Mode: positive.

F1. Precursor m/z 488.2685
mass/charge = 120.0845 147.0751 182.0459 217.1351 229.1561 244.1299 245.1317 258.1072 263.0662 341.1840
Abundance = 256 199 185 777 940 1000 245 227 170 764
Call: Tentative composition C21H38N5O8+. The call may need more than this one scan. Elutes at 114 s.
Annotated peaks: 217.1351: C13H17N2O+; 244.1299: C10H18N3O4+; 263.0662: C12H11N2O5+

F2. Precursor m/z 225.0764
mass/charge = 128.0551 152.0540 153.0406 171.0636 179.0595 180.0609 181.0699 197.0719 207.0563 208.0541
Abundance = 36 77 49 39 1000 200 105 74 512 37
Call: Tentative composition C12H9N4O+. Elutes at 181 s.

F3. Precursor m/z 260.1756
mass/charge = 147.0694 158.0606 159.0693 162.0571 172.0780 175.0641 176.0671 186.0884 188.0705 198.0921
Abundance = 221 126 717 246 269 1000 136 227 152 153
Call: Reads as calcium adduct ion (CaC15H26N+). Elutes at 218 s.

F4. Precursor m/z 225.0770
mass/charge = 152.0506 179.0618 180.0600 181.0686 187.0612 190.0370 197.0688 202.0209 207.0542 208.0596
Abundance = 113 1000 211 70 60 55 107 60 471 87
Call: Tentative composition C12H9N4O+. Elutes at 167 s.

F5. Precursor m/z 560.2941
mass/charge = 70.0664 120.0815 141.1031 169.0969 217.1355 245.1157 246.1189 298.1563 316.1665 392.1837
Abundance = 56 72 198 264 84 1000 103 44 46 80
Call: C24H42N5O10+; most likely C24H41N5O10 as [M+H]+. No structure assigned. Class: Polypeptides. A better scan would help confirm this. Elutes at 143 s.
Annotated peaks: 70.0664: C4H8N+; 120.0815: C8H10N+; 141.1031: C7H13N2O+; 169.0969: C8H13N2O2+; 217.1355: C13H17N2O+
Possible structures for C24H41N5O10 [M+H]+ (probability): CCC(C)C(NC(=O)C(CCC(=O)O)NC(=O)C(N)C(C)O)C(=O)N1CCCC1C(=O)NC(C(=O)O)C(C)O (in silico), p=0.10; CC(C)CC(NC(=O)C(CCC(=O)O)NC(=O)C(N)C(C)O)C(=O)N1CCCC1C(=O)NC(C(=O)O)C(C)O (in silico), p=0.06; other, p=0.84

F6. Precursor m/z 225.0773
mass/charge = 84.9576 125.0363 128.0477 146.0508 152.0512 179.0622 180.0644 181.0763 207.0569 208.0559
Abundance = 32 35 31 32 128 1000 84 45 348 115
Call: Tentative composition C12H9N4O+. Much of the strong signal is not assigned to this ion. Elutes at 179 s.

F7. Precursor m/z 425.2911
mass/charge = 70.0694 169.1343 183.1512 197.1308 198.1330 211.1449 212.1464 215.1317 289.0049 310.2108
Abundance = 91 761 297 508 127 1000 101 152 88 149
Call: Tentative composition C24H41O6+. The call may need more than this one scan. Much of the strong signal is not assigned to this ion. Elutes at 148 s.

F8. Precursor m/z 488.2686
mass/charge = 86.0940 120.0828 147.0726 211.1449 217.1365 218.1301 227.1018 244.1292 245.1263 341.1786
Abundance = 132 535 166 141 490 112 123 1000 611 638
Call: Tentative composition C21H38N5O8+. The call may need more than this one scan. Elutes at 129 s.
Annotated peaks: 211.1449: C11H19N2O2+; 227.1018: C10H15N2O4+; 244.1292: C10H18N3O4+

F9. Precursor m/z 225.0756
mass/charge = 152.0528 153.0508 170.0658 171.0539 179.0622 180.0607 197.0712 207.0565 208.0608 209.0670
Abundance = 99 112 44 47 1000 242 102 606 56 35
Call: Tentative composition C12H9N4O+. Much of the strong signal is not assigned to this ion. Elutes at 199 s.

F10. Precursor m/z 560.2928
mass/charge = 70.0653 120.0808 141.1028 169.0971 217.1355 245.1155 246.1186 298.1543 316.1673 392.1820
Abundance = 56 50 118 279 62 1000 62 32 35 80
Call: C24H42N5O10+; most likely C24H41N5O10 as [M+H]+. No structure assigned. A better scan would help confirm this. Elutes at 141 s.
Annotated peaks: 70.0653: C4H8N+; 120.0808: C8H10N+; 141.1028: C7H13N2O+; 169.0971: C8H13N2O2+; 217.1355: C13H17N2O+
Possible structures for C24H41N5O10 [M+H]+ (probability): CCC(C)C(NC(=O)C(CCC(=O)O)NC(=O)C(N)C(C)O)C(=O)N1CCCC1C(=O)NC(C(=O)O)C(C)O (in silico), p=0.09; CC(C)CC(NC(=O)C(CCC(=O)O)NC(=O)C(N)C(C)O)C(=O)N1CCCC1C(=O)NC(C(=O)O)C(C)O (in silico), p=0.05; other, p=0.86

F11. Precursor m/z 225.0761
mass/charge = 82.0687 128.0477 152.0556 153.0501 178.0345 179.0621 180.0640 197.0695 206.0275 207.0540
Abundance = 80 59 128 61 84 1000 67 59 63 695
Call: Tentative composition C12H9N4O+. Elutes at 169 s.

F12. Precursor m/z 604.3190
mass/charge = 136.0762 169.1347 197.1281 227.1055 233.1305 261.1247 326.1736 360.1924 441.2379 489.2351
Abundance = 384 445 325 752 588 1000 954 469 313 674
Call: [M+H]+ of C29H42N6O8; probably CC(C)C(N)C(=O)N1CCCC1C(=O)NC(Cc1ccc(O)cc1)C(=O)N1CCCC1C(=O)NC(CCC(N)=O)C(=O)O or a near isomer. The selected precursor is its M+1 isotope peak. Elutes at 136 s.

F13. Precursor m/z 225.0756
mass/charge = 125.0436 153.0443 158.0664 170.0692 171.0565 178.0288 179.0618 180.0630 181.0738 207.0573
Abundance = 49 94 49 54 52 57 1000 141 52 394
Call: Tentative composition C12H9N4O+. Elutes at 176 s.

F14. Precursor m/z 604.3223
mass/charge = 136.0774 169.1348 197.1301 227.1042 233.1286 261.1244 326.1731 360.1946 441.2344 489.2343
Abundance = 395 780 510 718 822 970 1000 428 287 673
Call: [M+H]+ of C29H42N6O8; a weak lead is CC(C)C(N)C(=O)N1CCCC1C(=O)NC(Cc1ccc(O)cc1)C(=O)N1CCCC1C(=O)NC(CCC(N)=O)C(=O)O or something close to it. The selected precursor is its M+1 isotope peak. Elutes at 137 s.

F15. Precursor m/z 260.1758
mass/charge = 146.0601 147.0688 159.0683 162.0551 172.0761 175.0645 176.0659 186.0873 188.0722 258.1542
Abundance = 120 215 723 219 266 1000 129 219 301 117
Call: Reads as calcium adduct ion (CaC15H26N+). Elutes at 206 s.

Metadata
Organism or sample type: Pseudomonas aeruginosa
Mass spectrometer: microTOF LC
Study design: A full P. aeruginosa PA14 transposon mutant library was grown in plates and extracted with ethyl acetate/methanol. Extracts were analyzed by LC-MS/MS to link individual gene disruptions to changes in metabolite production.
Extract: ethyl acetate/methanol
Genotype: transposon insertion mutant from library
Strain: PA14
Dataset: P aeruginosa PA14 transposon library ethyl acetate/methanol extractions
